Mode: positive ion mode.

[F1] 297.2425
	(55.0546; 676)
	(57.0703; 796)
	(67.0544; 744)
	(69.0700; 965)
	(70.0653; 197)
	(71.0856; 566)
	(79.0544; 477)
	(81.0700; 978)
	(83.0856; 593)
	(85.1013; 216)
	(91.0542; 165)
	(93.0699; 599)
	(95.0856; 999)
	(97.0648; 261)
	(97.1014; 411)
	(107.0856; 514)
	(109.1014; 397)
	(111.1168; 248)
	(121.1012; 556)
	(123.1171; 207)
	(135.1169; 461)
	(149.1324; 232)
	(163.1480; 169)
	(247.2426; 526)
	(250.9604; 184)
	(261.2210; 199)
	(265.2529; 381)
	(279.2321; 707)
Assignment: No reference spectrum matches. No confident formula. Neutral losses: H2O to 279.2321, 2 H2O to 261.2210. Fragments with one fitting formula: 163.1480 C12H19+, 149.1324 C11H17+, 135.1169 C10H15+, 123.1171 C9H15+, 121.1012 C9H13+, 111.1168 C8H15+, 109.1014 C8H13+, 107.0856 C8H11+, 97.1014 C7H13+, 97.0648 C6H9O+, 95.0856 C7H11+, 93.0699 C7H9+, 91.0542 C7H7+, 85.1013 C6H13+, 83.0856 C6H11+, 81.0700 C6H9+, 79.0544 C6H7+, 71.0856 C5H11+, 70.0653 C4H8N+, 69.0700 C5H9+, 67.0544 C5H7+, 57.0703 C4H9+, 55.0546 C4H7+. Often a marker: 91.0542 (benzyl or tropylium), 70.0653 (proline immonium); isomers are possible. Retention time: 0.8 min.

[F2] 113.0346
	(53.0026; 11)
	(67.0544; 15)
	(69.0336; 167)
	(70.0289; 416) (C3H4NO+)
	(70.0653; 12)
	(95.0240; 35) (C4H3N2O+)
	(96.0080; 262) (C4H2NO2+)
	(113.0346; 999) (C4H5N2O2+ (precursor))
Assignment: Tentatively Uracil, O=c1cc[nH]c(=O)[nH]1 or a related isomer (C4H4N2O2, [M+H]+). Likely class: Diazines. (p = 0.58). Retention time: 0.8 min.
Ranked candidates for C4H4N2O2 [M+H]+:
44% Uracil, O=c1cc[nH]c(=O)[nH]1
56% none of these

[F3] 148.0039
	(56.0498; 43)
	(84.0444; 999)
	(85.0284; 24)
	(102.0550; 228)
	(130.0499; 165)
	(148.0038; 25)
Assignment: Ion formula C2H7NNaO3S+; adduct and structure open. This ion alone may not settle the call. Much of the strong signal is not assigned to this ion. Retention time: 0.7 min.

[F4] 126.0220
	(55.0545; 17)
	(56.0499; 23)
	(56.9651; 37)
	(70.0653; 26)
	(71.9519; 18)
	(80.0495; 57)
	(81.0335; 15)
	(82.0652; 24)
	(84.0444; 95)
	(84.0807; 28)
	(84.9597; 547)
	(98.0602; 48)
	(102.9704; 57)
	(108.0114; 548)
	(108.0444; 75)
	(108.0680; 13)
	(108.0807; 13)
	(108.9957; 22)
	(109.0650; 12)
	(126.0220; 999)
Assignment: [M+H]+ of C2H7NO3S, probably Taurine, NCCS(=O)(=O)O. Retention time: 0.8 min.

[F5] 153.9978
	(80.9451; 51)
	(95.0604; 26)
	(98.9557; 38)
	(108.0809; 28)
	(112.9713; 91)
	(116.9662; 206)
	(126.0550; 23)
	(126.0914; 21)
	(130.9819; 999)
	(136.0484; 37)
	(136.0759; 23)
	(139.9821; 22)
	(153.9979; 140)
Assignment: Likely inorganic or metal-containing ion. (p = 0.80). Retention time: 0.8 min.

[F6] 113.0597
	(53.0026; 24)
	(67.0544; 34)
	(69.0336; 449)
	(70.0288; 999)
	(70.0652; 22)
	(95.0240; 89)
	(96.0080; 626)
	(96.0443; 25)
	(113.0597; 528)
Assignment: Ion formula C6H9O2+; adduct and structure open. Retention time: 0.9 min.

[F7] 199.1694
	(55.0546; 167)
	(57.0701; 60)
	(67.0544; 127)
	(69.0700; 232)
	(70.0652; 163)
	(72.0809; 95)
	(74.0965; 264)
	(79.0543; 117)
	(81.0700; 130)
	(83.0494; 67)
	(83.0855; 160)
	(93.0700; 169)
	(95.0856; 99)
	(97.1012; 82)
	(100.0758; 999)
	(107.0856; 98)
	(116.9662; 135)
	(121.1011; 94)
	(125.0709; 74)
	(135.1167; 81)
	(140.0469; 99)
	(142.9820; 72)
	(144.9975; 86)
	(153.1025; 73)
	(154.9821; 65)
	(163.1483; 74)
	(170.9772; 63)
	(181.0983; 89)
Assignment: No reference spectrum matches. No confident formula. Fragments with one fitting formula: 97.1012 C7H13+, 95.0856 C7H11+, 83.0855 C6H11+, 83.0494 C5H7O+, 81.0700 C6H9+, 69.0700 C5H9+, 67.0544 C5H7+, 57.0701 C4H9+, 55.0546 C4H7+. Retention time: 0.9 min.

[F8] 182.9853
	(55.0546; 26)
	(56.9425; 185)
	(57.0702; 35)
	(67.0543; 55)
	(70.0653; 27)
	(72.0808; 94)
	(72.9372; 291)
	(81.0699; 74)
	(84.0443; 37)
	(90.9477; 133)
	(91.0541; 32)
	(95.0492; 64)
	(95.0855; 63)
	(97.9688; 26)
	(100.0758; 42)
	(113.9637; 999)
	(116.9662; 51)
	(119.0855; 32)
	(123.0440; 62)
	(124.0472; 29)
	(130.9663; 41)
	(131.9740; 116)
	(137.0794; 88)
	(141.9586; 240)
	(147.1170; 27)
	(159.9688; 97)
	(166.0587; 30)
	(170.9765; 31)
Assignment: Likely inorganic or metal-containing ion. (p = 0.80). Retention time: 0.8 min.

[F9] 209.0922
	(67.0544; 103) (C5H7+)
	(69.0699; 99) (C5H9+)
	(70.0652; 532) (C4H8N+)
	(74.0238; 147) (C2H4NO2+)
	(79.0543; 122) (C6H7+)
	(81.0701; 111) (C6H9+)
	(84.0445; 266) (C4H6NO+)
	(91.0541; 100) (C7H7+)
	(93.0700; 125) (C7H9+)
	(94.0652; 766) (C6H8N+)
	(95.0491; 110) (C6H7O+)
	(95.0854; 96) (C7H11+)
	(117.0336; 293) (C8H5O+)
	(118.0651; 270) (C8H8N+)
	(120.0445; 292) (C7H6NO+)
	(132.0443; 115) (C8H6NO+)
	(135.0234; 134)
	(136.0757; 319) (C8H10NO+)
	(145.0284; 642) (C9H5O2+)
	(146.0601; 602) (C9H8NO+)
	(149.0600; 159) (C9H9O2+)
	(150.0551; 224) (C8H8NO2+)
	(163.0587; 200)
	(174.0551; 251) (C10H8NO2+)
	(177.0546; 999)
	(181.0971; 362) (C9H13N2O2+)
	(192.0655; 453) (C10H10NO3+)
	(209.0937; 258) (C10H13N2O3+ (precursor))
Assignment: Ion formula C10H13N2O3+; adduct and structure open. Likely class: Organooxygen compounds. (p = 1.00). Retention time: 0.8 min.

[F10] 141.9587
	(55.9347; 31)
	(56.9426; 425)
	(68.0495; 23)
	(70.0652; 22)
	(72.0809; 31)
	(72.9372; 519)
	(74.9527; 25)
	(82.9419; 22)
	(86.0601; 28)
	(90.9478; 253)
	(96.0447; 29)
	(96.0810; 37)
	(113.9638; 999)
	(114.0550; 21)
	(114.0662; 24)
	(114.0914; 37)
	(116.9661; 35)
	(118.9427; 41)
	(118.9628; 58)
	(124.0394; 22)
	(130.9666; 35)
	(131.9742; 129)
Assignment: Likely inorganic or metal-containing ion. (p = 0.80). Retention time: 0.9 min.

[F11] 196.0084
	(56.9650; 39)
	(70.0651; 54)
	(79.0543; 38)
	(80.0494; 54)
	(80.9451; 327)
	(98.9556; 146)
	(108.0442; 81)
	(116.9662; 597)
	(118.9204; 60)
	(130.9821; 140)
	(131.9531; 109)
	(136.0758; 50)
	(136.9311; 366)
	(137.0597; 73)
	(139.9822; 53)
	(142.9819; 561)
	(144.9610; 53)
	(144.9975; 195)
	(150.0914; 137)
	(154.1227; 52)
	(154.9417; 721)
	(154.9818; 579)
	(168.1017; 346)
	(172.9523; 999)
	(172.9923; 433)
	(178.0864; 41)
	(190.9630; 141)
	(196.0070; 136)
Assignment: Likely inorganic or metal-containing ion. (p = 0.80). Retention time: 0.8 min.

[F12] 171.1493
	(55.0546; 463) (C4H7+)
	(67.0544; 96) (C5H7+)
	(69.0700; 189) (C5H9+)
	(71.0493; 47) (C4H7O+)
	(72.0445; 999) (C3H6NO+)
	(72.0808; 122) (C4H10N+)
	(79.0543; 90) (C6H7+)
	(80.9451; 51)
	(81.0699; 71) (C6H9+)
	(83.0490; 53) (C5H7O+)
	(83.0856; 317) (C6H11+)
	(84.0446; 81) (C4H6NO+)
	(86.0964; 156) (C5H12N+)
	(89.0710; 830) (C3H9N2O+)
	(93.0699; 105) (C7H9+)
	(97.0650; 68) (C6H9O+)
	(97.1013; 114) (C7H13+)
	(107.0856; 125) (C8H11+)
	(111.0441; 58)
	(111.0805; 50) (C7H11O+)
	(116.9663; 190)
	(125.0961; 110) (C8H13O+)
	(126.0551; 49)
	(126.0913; 48) (C7H12NO+)
	(142.9822; 140)
	(143.1182; 50) (C7H15N2O+)
	(153.0912; 53)
	(171.1493; 976) (C9H19N2O+ (precursor))
Assignment: C9H19N2O+; most likely C9H18N2O as [M+H]+. No structure assigned. (p = 0.89). Retention time: 0.9 min.
Ranked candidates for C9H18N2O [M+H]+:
22% 3-Cyclohexyl-1,1-dimethylurea, CN(C)C(=O)NC1CCCCC1
78% none of these

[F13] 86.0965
	(53.0026; 23)
	(56.0498; 14) (C3H6N+)
	(56.9651; 32)
	(57.0577; 37)
	(58.0655; 50) (C3H8N+)
	(68.0496; 34)
	(69.0336; 131)
	(69.0700; 200) (C5H9+)
	(86.0965; 999) (C5H12N+ (precursor))
Assignment: C5H12N+; most likely C5H11N as [M+H]+. No structure assigned. (p = 0.80). Retention time: 0.9 min.
Ranked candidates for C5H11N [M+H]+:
11% pentan-2-imine, CCCC(C)=N
10% Piperidine, C1CCNCC1
79% none of these

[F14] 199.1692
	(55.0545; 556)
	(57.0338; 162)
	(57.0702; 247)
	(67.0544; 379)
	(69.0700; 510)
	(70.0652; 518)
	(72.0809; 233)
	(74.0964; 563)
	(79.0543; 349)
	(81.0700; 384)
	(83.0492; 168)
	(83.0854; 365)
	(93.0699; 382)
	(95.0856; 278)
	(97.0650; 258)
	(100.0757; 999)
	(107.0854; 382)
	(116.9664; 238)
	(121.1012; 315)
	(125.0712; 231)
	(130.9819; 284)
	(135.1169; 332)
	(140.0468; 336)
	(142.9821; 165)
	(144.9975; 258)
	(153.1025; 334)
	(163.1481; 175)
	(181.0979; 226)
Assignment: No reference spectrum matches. No confident formula. Neutral losses: 2 H2O to 163.1481. Fragments with one fitting formula: 97.0650 C6H9O+, 95.0856 C7H11+, 83.0854 C6H11+, 83.0492 C5H7O+, 81.0700 C6H9+, 69.0700 C5H9+, 67.0544 C5H7+, 57.0702 C4H9+, 57.0338 C3H5O+, 55.0545 C4H7+. Retention time: 0.7 min.

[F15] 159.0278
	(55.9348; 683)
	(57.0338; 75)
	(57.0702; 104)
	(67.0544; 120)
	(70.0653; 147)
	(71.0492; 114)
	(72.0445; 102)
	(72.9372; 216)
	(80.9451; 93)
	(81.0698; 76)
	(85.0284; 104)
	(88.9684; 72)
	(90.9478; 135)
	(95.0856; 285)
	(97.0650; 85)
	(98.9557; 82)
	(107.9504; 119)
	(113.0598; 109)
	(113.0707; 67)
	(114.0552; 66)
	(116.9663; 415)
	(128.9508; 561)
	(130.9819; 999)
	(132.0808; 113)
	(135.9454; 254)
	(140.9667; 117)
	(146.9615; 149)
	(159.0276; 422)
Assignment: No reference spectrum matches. No confident formula. Neutral losses: C2H2O3 to 85.0284. Fragments with one fitting formula: 85.0284 C4H5O2+, 71.0492 C4H7O+, 57.0338 C3H5O+. Retention time: 0.8 min.

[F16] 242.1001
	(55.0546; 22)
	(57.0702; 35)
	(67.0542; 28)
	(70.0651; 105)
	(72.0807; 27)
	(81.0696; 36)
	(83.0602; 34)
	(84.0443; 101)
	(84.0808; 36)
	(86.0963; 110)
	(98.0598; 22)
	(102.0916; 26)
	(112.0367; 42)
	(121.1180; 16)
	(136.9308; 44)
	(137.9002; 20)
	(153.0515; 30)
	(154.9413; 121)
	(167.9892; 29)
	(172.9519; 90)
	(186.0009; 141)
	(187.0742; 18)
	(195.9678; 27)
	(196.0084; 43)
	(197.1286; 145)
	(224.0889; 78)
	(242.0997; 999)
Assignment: C9H17NNaO5+; most likely C9H17NO5 as [M+Na]+. No structure assigned. Retention time: 0.7 min.

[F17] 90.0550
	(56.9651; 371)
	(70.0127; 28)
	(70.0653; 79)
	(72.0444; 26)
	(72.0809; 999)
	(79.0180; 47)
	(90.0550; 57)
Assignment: Ion formula C3H8NO2+; adduct and structure open. May be an in-source fragment. Much of the strong signal is not assigned to this ion. Retention time: 0.9 min.

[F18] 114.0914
	(55.0182; 8) (C3H3O+)
	(55.0546; 14) (C4H7+)
	(58.0654; 7) (C3H8N+)
	(67.0543; 10) (C5H7+)
	(68.0496; 105) (C4H6N+)
	(69.0336; 17) (C4H5O+)
	(69.0700; 93) (C5H9+)
	(70.0288; 12) (C3H4NO+)
	(70.0369; 16)
	(71.0321; 27)
	(71.0856; 11) (C5H11+)
	(72.0444; 27) (C3H6NO+)
	(72.0809; 16) (C4H10N+)
	(72.9372; 119)
	(79.0543; 115) (C6H7+)
	(86.0601; 45) (C4H8NO+)
	(86.0713; 72)
	(86.0965; 13) (C5H12N+)
	(90.9477; 26)
	(96.0444; 8)
	(96.0808; 72) (C6H10N+)
	(97.0115; 25)
	(97.0648; 30) (C6H9O+)
	(104.0821; 19)
	(114.0914; 999) (C6H12NO+ (precursor))
Assignment: [M+H]+ of C6H11NO; best candidate, uncertain: Caprolactam, OC1=NCCCCC1. (p = 0.68). Retention time: 0.9 min.
Ranked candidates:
68% Caprolactam, OC1=NCCCCC1 as [M+H]+
4% Aminocaproic acid, NCCCCCC(=O)O as [M+H-H2O]+
28% none of these

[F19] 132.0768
	(69.0700; 31)
	(86.0965; 549)
	(87.0553; 36)
	(90.0550; 999) (C3H8NO2+)
	(90.9035; 22)
	(114.0661; 26)
	(132.0769; 568) (C4H10N3O2+ (precursor))
Assignment: [M+H]+ of C4H9N3O2, probably Creatine, CN(CC(=O)O)C(=N)N. Likely class: Carboxylic acids and derivatives. (p = 0.88). Retention time: 0.8 min.
Ranked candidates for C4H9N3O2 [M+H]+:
88% Creatine, CN(CC(=O)O)C(=N)N
12% none of these

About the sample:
Organism or sample type: Mus musculus
MS platform: Q Exactive
Study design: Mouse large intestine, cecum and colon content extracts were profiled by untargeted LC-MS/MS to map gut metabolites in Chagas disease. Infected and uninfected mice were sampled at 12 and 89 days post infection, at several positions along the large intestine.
This injection: health: Chagas disease; time: 89 days post infection; setting: 5 cm from anus; method: reverse phase C8, positive ESI, Q Exactive Plus, ddMS2; material: large intestine tissue; treatment: Trypanosoma cruzi infection
Project: Mice GIMap Large-Intestine Positive
